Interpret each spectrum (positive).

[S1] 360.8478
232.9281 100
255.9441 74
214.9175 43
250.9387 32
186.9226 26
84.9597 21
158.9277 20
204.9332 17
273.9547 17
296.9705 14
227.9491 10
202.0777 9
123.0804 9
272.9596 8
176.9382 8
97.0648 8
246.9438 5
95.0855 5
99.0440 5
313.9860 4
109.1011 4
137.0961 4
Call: Reads as inorganic or metal-containing ion. Retention time: 857 s.

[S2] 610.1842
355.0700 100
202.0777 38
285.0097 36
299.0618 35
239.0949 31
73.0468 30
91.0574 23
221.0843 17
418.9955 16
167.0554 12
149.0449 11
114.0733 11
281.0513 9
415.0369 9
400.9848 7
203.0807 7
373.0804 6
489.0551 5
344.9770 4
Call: Reads as siloxane background ion. Retention time: 859 s.

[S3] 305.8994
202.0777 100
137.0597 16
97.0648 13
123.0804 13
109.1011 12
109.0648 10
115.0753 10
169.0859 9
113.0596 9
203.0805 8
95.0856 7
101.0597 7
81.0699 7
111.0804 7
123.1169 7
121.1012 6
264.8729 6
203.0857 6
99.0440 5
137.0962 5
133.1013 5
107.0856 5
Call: Fragments with one fitting formula: 101.0597 C5H9O2+, 99.0440 C5H7O2+, 97.0648 C6H9O+, 95.0856 C7H11+, 81.0699 C6H9+. Retention time: 859 s.

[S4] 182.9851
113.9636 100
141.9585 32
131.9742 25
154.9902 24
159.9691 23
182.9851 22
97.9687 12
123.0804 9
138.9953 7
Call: Reads as inorganic or metal-containing ion. Retention time: 861 s.

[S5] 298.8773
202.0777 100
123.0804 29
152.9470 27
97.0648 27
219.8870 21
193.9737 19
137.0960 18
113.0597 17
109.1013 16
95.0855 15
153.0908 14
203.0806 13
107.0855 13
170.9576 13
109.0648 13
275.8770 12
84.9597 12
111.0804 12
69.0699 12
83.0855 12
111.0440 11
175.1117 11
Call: Fragments with one fitting formula: 97.0648 C6H9O+, 95.0855 C7H11+, 83.0855 C6H11+, 69.0699 C5H9+. Retention time: 861 s.

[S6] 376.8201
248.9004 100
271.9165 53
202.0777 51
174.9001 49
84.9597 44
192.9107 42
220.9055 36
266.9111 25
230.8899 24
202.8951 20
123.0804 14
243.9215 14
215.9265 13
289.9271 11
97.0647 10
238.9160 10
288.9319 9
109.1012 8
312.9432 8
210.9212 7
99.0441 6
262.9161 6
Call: Reads as inorganic or metal-containing ion. Retention time: 862 s.

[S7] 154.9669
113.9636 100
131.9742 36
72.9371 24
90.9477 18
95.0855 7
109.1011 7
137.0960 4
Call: Reads as inorganic or metal-containing ion. Retention time: 862 s.

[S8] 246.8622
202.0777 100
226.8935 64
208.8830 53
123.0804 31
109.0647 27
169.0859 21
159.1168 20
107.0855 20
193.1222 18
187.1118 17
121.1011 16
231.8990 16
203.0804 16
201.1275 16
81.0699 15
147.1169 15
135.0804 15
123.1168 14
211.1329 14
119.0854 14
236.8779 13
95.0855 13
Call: No annotation. Retention time: 863 s.

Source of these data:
MS platform: Orbitrap Exploris 120
Preparation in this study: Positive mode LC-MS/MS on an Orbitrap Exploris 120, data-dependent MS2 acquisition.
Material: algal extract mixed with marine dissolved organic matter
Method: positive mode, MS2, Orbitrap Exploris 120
Data set: DOM Interlab LCMS Study - Lab 19
